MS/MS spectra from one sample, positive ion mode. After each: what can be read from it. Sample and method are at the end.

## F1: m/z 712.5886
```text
[369.3518,100] <C27H45+>;
[712.5910,92] <precursor>;
[439.3438,12] <C26H47O5+>;
[551.5065,9] <C35H67O4+ loss of C10H11NO>;
[677.5530,8] <C45H73O4+ loss of H2O + NH3>;
[695.5737,7];
[367.3342,6];
[565.5212,6] <C36H69O4+ loss of C9H9NO>;
[370.3565,5];
[309.2066,5] <C18H29O4+>;
[659.5552,5];
[695.5452,4];
[327.2143,4]
```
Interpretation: Best ion formula, uncertain: C45H78NO5+. Another ion of the same compound would help confirm this. RT 492 s.

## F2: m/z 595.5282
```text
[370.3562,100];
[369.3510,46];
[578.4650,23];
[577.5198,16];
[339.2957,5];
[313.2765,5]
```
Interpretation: Best ion formula, uncertain: C37H71O5+. Much of the strong signal is not assigned to this ion. RT 483 s.

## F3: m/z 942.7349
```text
[942.7326,100] <precursor>;
[907.6980,17];
[575.5023,16];
[925.7064,9] <C55H98NaO9+ loss of NH3>;
[669.4717,6] <C39H66NaO7+>;
[889.6938,5];
[577.5195,4];
[627.4663,3];
[645.4767,3] <C39H65O7+>;
[651.4531,3];
[549.4839,2] <C33H66NaO4+>;
[914.7165,2] <C54H99NaO9+•>;
[337.2735,2];
[643.4479,1];
[573.4918,1] <C37H65O4+>;
[741.5672,1] <C44H78NaO7+>;
[625.4656,1];
[924.7219,1];
[599.5007,1] <C37H68NaO4+>;
[313.2788,1];
[807.5944,1];
[619.4727,1];
[611.4606,1];
[339.2894,1];
[369.3535,1] <C27H45+>;
[545.3854,1];
[615.4933,1] <C37H68NaO5+>;
[576.5037,1];
[625.4380,1];
[609.4385,1]
```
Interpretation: Best ion formula, uncertain: C55H101NNaO9+. Another ion of the same compound would help confirm this. RT 487 s.

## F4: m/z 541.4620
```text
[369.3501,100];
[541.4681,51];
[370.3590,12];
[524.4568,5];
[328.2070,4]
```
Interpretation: Ranked ion formulas (unconfirmed): C36H61O3+ (score 0.51, explains 69%). Top candidate: [M+H]+ of C36H60O3. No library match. RT 483 s.

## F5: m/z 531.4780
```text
[475.4078,100];
[419.3524,99] <C27H47O3+ loss of C8H16>;
[149.0601,39] <C9H9O2+>;
[167.0722,30];
[107.0503,16] <C7H7O+>;
[531.4774,14] <precursor>;
[163.1116,13] <C11H15O+>;
[220.1782,7];
[219.1737,5] <C15H23O+>;
[345.2044,5]
```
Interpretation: Best ion formula, uncertain: C35H63O3+. Class: Fatty Acyls. RT 493 s.

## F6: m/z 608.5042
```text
[369.3526,100] <C27H45+>;
[591.4778,29] <C40H63O3+ loss of NH3>;
[223.1330,13] <C13H19O3+>;
[608.5010,5] <precursor>
```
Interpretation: Tentatively Cc1ccc(OCCCCCC(=O)OC2CCC3(C)C(=CCC4C3CCC3(C)C(C(C)CCCC(C)C)CCC43)C2)cc1 or a related isomer (C40H62O3, [M+NH4]+). RT 485 s.
Structure candidates for C40H62O3 [M+NH4]+, most likely first: 30% CCCCCCOc1ccc(C(=O)OC2CCC3(C)C(=CCC4C3CCC3(C)C(C(C)CCCC(C)C)CCC43)C2)cc1; 20% Cc1ccc(OCCCCCC(=O)OC2CCC3(C)C(=CCC4C3CCC3(C)C(C(C)CCCC(C)C)CCC43)C2)cc1; 7% CCCCCCCCC1CCC2C3CC=C4CC(OC(=O)Oc5ccc(CCCCCC)cc5)CCC4(C)C3CCC12C; 4% CCCCCCOc1ccccc1C(=O)OC1CCC2(C)C(=CCC3C2CCC2(C)C(C(C)CCCC(C)C)CCC32)C1; 39% not listed

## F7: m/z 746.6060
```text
[369.3516,100] <C27H45+>;
[693.5565,22];
[711.5677,9];
[325.2145,8]
```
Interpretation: Likely the lipid CE 22:6;O2 (C49H76O4, [M+NH4]+). RT 481 s.

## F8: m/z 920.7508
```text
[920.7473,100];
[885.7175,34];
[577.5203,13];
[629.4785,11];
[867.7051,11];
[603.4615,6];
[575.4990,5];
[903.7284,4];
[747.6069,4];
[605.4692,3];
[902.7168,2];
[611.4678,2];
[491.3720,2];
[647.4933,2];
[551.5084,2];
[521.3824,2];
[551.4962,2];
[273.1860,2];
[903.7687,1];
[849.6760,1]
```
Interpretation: Neutral losses: NH3 to 903.7284, H2O + NH3 to 885.7175. No formula scored well. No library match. RT 487 s.

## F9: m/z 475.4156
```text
[419.3518,100] <C27H47O3+ loss of C4H8>;
[149.0610,69] <C9H9O2+>;
[475.4087,45];
[107.0507,43];
[167.0702,29] <C9H11O3+>;
[205.1285,12];
[163.1114,8] <C11H15O+>;
[121.0623,4]
```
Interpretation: Tentatively octadecyl 3-(3-tert-butyl-4-hydroxyphenyl)propanoate, CCCCCCCCCCCCCCCCCCOC(=O)CCc1ccc(O)c(C(C)(C)C)c1 or a related isomer (C31H54O3, [M+H]+). Class: Fatty Acyls. RT 493 s.
Structure candidates for C31H54O3 [M+H]+, most likely first: 58% octadecyl 3-(3-tert-butyl-4-hydroxyphenyl)propanoate, CCCCCCCCCCCCCCCCCCOC(=O)CCc1ccc(O)c(C(C)(C)C)c1; 6% tetradecyl 3-(3,5-ditert-butyl-4-hydroxyphenyl)propanoate, CCCCCCCCCCCCCCOC(=O)CCc1cc(C(C)(C)C)c(O)c(C(C)(C)C)c1; 4% octadecan-2-yl 3-(3-tert-butyl-4-hydroxyphenyl)propanoate, CCCCCCCCCCCCCCCCC(C)OC(=O)CCc1ccc(O)c(C(C)(C)C)c1; 4% octadecyl 3-(2-tert-butyl-4-hydroxyphenyl)propanoate, CCCCCCCCCCCCCCCCCCOC(=O)CCc1ccc(O)cc1C(C)(C)C; 28% not listed

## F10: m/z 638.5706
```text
[603.5349,100] <C39H71O4+ loss of H2O + NH3>;
[638.5712,21] <precursor>;
[339.2895,13] <C21H39O3+>;
[341.3053,9] <C21H41O3+>;
[337.2739,7] <C21H37O3+>
```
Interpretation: C39H76NO5+; most likely C39H72O5 as [M+NH4]+. No structure assigned. Class: Glycerolipids. RT 491 s.

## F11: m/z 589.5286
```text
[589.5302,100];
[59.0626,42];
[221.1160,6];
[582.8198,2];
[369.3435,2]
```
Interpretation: The ion is C37H69N2O3+. Another ion of the same compound would help confirm this. RT 493 s.

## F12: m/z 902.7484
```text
[902.7407,100] <precursor>;
[867.7054,29] <C55H95O7+ loss of H2O + NH3>;
[815.7011,29] <C51H93NO6+•>;
[743.5822,11] <C46H79O7+ loss of C9H21NO>;
[573.4863,9] <C37H65O4+>;
[613.4787,9];
[885.7180,9] <C55H97O8+ loss of NH3>;
[849.6962,6] <C55H93O6+ loss of 2 H2O + NH3>;
[611.4688,6];
[587.4713,6] <C37H63O5+>;
[589.4863,5] <C37H65O5+>;
[184.0720,4];
[575.5016,3] <C37H67O4+>;
[629.4830,3] <C39H65O6+>;
[277.2166,2] <C18H29O2+>;
[753.6035,2];
[487.3475,2];
[505.3788,2];
[489.3651,1];
[884.7278,1];
[767.6386,1] <C46H87O8+ loss of C9H13N>;
[591.4926,1];
[491.4062,1]
```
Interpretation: Best ion formula, uncertain: C55H100NO8+. RT 495 s.

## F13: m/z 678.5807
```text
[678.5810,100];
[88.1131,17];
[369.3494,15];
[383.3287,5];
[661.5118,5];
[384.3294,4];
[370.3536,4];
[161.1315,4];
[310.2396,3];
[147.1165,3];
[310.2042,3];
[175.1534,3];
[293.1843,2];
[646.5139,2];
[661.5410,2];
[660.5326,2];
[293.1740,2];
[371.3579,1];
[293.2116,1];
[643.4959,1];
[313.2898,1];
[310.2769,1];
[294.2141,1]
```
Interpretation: Best ion formula, uncertain: C45H76NO3+. Another ion of the same compound would help confirm this. RT 486 s.

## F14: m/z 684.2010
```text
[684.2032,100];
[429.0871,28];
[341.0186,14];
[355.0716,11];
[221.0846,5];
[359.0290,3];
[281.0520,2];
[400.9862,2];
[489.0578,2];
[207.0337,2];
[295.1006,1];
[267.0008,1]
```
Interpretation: Reads as siloxane background ion. RT 488 s.

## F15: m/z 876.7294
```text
[876.7182,100];
[841.6904,24] <C53H93O7+ loss of H2O + NH3>;
[613.4835,12];
[717.5644,12] <C44H77O7+ loss of C9H21NO>;
[547.4726,12] <C35H63O4+>;
[561.4518,9] <C35H61O5+>;
[587.4675,4] <C37H63O5+>;
[823.6671,4];
[489.3607,3] <C30H49O5+>;
[823.6915,3] <C49H93NO8+•>;
[789.6202,2];
[277.2163,2] <C18H29O2+>;
[585.4451,2];
[859.6469,1];
[859.7181,1];
[531.4039,1] <C33H55O5+>;
[219.1743,1] <C15H23O+>;
[184.0733,1];
[463.3713,1];
[820.5008,1];
[727.5779,1];
[858.7308,1];
[369.3516,1] <C27H45+>
```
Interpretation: Best ion formula, uncertain: C53H98NO8+. RT 487 s.

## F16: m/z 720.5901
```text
[369.3524,100] <C27H45+>;
[685.5562,41] <C47H73O3+ loss of H2O + NH3>;
[317.2119,28] <C20H29O3+>;
[720.5911,26] <precursor>;
[703.5660,11] <C47H75O4+ loss of NH3>
```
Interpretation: [M+NH4]+ of C47H74O4; best candidate, uncertain: CCCCCC(O)C=CC1C(=O)C=CC1CC=CCCCC(=O)OC1CCC2(C)C(=CCC3C2CCC2(C)C(C(C)CCCC(C)C)CCC32)C1. Class: Steroids and steroid derivatives. RT 486 s.
Structure candidates for C47H74O4 [M+NH4]+, most likely first: 60% CCCCCC(O)C=CC1C(=O)C=CC1CC=CCCCC(=O)OC1CCC2(C)C(=CCC3C2CCC2(C)C(C(C)CCCC(C)C)CCC32)C1; 40% not listed

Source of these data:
Sample origin: Rattus norvegicus
Genotype: high capacity runner
Treatment: ad libitum feeding
Feeding state: Fast
Material: plasma
Time: 52 weeks of diet
Method: reversed phase LC-QTOF
Project: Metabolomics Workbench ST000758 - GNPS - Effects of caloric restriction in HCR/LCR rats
